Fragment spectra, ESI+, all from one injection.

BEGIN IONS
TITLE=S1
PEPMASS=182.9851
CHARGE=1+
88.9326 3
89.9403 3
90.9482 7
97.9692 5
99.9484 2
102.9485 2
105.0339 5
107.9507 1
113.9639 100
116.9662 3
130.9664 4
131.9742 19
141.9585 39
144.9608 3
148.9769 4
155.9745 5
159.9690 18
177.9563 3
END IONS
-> Reads as inorganic or metal-containing ion. Estimated probability 0.80. RT 0.8 min.

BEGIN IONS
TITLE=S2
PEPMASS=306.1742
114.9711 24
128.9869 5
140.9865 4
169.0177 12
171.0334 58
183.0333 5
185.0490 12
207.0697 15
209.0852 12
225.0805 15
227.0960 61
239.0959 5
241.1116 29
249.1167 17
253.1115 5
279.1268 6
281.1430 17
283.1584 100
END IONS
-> Reads as metal adduct ion. Estimated probability 0.81. RT 0.8 min.

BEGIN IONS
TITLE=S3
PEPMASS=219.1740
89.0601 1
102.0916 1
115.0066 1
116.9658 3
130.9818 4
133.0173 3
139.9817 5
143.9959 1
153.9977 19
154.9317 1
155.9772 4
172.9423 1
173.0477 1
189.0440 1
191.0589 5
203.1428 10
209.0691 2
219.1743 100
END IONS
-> Ion formula probably C15H23O+. The call may need more than this one scan. RT 0.9 min.

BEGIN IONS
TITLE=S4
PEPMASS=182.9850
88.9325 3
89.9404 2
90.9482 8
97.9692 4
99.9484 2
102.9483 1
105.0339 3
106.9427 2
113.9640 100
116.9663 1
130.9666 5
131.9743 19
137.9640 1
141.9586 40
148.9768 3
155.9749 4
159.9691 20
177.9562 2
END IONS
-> Reads as inorganic or metal-containing ion. Estimated probability 0.80. RT 0.7 min.

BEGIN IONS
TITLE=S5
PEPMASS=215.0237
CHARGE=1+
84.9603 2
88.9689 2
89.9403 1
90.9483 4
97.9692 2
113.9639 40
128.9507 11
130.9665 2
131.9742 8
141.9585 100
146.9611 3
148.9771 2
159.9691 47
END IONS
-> Reads as inorganic or metal-containing ion. Estimated probability 0.80. RT 0.9 min.

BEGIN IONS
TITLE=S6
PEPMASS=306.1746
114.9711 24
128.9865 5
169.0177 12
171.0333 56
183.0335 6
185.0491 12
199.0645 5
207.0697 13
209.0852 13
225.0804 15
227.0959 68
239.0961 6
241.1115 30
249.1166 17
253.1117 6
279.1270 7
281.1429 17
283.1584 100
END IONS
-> Reads as metal adduct ion. Estimated probability 0.81. RT 0.7 min.

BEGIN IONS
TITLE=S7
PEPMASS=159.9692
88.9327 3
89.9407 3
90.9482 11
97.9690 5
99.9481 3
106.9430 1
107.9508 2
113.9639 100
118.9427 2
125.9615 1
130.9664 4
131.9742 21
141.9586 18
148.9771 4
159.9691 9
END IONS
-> Reads as inorganic or metal-containing ion. Estimated probability 0.80. RT 0.8 min.

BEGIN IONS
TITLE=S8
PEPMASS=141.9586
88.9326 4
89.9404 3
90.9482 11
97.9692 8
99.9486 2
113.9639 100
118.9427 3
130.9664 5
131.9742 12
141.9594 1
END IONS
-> Reads as inorganic or metal-containing ion. Estimated probability 0.80. RT 0.9 min.

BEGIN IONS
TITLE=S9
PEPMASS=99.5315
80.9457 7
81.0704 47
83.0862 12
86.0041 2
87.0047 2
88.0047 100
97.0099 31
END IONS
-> No formula scored well. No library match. RT 0.8 min.

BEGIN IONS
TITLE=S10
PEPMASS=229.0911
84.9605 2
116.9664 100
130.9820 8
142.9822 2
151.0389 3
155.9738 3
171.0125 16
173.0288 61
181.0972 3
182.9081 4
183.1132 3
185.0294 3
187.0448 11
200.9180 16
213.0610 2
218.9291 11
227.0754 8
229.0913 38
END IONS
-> Mass differences fit C3H6 to 187.0448, C4H8 to 173.0288. No formula scored well. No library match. RT 0.8 min.

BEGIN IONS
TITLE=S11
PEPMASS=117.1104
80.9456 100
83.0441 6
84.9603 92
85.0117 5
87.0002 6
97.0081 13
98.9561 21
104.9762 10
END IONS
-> Reads as inorganic or metal-containing ion. Estimated probability 0.80. RT 0.8 min.

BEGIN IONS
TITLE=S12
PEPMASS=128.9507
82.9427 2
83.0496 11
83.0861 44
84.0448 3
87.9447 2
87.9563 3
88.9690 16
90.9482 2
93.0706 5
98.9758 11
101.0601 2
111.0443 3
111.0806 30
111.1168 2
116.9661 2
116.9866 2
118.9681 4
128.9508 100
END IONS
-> No formula scored well. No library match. RT 0.8 min.

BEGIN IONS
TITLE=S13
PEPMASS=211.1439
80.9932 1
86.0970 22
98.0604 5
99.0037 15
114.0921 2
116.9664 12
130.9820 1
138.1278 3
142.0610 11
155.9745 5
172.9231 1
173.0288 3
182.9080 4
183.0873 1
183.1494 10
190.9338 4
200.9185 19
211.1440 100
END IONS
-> Tentatively Cyclo(proline-leucine), CC(C)CC1NC(=O)C2CCCN2C1=O or a related isomer (C11H18N2O2, [M+H]+). RT 0.8 min.

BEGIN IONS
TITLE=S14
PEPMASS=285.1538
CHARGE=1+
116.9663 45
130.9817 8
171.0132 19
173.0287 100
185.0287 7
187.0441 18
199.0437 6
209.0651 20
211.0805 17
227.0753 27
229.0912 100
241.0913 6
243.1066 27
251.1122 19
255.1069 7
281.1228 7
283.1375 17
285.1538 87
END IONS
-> Mass differences fit C3H6 to 243.1066, C4H8 to 229.0912. No formula scored well. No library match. RT 0.8 min.

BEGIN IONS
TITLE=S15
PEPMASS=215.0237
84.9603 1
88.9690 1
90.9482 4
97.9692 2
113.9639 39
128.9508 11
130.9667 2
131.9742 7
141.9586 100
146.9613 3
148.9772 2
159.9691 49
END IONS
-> Reads as inorganic or metal-containing ion. Estimated probability 0.80. RT 0.8 min.

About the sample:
Organism: Streptomyces albus
Instrument: Q Exactive
Preparation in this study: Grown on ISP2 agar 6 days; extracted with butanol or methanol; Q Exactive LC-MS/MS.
This injection: medium: ISP2 agar; time: 6 days; strain: J1074
Study: Streptomyces albus J1074
